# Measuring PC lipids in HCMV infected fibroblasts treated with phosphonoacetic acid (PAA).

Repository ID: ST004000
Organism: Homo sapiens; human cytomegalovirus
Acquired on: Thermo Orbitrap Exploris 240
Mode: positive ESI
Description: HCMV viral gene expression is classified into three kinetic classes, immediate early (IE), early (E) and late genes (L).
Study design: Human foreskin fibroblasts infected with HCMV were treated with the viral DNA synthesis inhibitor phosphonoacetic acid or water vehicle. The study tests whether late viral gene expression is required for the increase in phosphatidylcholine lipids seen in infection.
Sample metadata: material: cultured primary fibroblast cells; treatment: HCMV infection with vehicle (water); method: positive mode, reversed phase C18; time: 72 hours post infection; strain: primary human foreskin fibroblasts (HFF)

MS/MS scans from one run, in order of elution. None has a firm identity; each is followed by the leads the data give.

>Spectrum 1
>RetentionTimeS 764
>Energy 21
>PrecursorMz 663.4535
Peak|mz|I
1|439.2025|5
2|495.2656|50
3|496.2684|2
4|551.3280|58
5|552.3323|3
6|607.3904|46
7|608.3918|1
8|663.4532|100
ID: Likely Tris(2,4-di-tert-butylphenyl)phosphate, CC(C)(C)c1ccc(OP(=O)(Oc2ccc(C(C)(C)C)cc2C(C)(C)C)Oc2ccc(C(C)(C)C)cc2C(C)(C)C)c(C(C)(C)C)c1 (C42H63O4P, [M+H]+).
Peak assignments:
439.2025: C26H32O4P+
495.2656: C30H40O4P+
551.3280: C34H48O4P+
607.3904: C38H56O4P+ loss of C4H8
663.4532: C42H64O4P+ precursor
Candidates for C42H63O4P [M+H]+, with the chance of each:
Tris(2,4-di-tert-butylphenyl)phosphate, CC(C)(C)c1ccc(OP(=O)(Oc2ccc(C(C)(C)C)cc2C(C)(C)C)Oc2ccc(C(C)(C)C)cc2C(C)(C)C)c(C(C)(C)C)c1 0.81
none of these 0.19

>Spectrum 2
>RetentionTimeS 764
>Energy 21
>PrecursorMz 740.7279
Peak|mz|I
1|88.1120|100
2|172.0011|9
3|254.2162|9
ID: Ion formula probably C50H94NO2+.

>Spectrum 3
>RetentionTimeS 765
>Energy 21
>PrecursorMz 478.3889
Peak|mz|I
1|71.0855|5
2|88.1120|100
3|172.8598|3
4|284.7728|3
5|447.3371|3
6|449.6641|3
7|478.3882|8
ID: Ion formula probably C29H52NO4+.
Peak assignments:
71.0855: C5H11+
88.1120: C5H14N+
478.3882: C29H52NO4+ precursor

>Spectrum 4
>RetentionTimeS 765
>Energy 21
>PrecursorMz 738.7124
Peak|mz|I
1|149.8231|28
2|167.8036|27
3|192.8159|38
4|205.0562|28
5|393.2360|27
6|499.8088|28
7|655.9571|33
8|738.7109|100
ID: Ion formula probably C50H92NO2+. This scan alone may not settle the call.

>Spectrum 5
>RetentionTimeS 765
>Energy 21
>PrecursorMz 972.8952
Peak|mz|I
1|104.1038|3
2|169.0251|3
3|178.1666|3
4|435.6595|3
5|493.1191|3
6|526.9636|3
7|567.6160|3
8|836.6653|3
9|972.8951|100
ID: Ion formula probably C62H118NO6+. This scan alone may not settle the call.

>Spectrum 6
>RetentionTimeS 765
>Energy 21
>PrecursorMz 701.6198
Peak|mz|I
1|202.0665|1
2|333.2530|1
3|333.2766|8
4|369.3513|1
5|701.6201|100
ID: A weak lead: CE 20:1, C47H82O2, [M+Na]+. This ion alone may not settle the call.
Peak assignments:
333.2766: C20H38NaO2+
369.3513: C27H45+
701.6201: C47H82NaO2+ precursor

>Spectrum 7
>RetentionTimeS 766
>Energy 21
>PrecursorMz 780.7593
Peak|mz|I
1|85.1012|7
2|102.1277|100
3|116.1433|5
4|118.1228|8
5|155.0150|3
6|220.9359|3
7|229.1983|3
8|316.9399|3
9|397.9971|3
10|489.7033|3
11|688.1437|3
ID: Ion formula probably C53H98NO2+.
Peak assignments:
85.1012: C6H13+

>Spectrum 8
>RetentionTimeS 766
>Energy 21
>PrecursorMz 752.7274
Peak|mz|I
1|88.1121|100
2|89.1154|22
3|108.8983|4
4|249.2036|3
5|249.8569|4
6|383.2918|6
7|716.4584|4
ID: Composition C51H94NO2+; not identified further. Class: Steroids and steroid derivatives. This scan alone may not settle the call.

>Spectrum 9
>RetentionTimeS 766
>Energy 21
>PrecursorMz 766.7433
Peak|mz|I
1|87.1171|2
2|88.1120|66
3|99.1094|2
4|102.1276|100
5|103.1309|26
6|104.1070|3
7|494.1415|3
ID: Ion formula probably C52H96NO2+.

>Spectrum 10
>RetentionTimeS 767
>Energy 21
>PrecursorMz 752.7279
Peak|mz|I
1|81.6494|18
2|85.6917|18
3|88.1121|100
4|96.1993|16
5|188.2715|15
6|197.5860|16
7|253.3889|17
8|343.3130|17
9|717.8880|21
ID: Ion formula probably C51H94NO2+. Some main peaks are unassigned, so the spectrum may be mixed.

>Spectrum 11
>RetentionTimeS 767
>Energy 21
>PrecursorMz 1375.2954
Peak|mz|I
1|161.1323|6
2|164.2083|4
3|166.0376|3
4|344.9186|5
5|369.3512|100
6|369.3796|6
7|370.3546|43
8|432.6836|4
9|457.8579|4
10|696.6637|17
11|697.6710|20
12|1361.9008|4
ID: A weak lead: CE 20:1, C47H82O2, [2M+NH4]+. This ion alone may not settle the call.
Peak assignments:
161.1323: C12H17+
369.3512: C27H45+

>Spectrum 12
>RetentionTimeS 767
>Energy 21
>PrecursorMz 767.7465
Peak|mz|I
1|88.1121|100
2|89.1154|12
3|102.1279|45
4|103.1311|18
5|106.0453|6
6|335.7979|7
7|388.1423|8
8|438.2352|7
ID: Not annotated.

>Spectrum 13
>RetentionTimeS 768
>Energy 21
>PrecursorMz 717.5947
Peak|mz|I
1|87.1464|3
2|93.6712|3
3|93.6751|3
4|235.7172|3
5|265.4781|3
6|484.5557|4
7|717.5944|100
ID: Composition C47H82KO2+; not identified further. This ion alone may not settle the call.

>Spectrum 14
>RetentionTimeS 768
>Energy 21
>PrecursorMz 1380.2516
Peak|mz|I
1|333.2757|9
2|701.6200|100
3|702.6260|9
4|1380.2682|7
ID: Ion formula probably C94H164NaO4+. This ion alone may not settle the call. Some main peaks are unassigned, so the spectrum may be mixed.

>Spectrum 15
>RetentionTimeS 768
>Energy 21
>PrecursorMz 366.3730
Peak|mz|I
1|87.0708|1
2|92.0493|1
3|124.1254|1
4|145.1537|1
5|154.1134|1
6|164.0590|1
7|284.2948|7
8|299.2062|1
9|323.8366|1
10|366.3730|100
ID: Ion formula probably C24H48NO+.
Peak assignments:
284.2948: C18H38NO+ loss of C6H10
366.3730: C24H48NO+ precursor

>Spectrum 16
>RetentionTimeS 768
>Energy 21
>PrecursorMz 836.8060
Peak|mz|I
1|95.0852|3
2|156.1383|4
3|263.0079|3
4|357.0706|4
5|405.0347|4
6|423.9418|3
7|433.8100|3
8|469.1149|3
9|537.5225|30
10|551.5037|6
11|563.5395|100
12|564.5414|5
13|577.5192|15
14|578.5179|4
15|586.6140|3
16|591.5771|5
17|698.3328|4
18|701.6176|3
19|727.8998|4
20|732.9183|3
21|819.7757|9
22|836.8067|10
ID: Ion formula probably C53H106NO5+.
Peak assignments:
537.5225: C35H69O3+
551.5037: C35H67O4+
563.5395: C37H71O3+
836.8067: C53H106NO5+ precursor
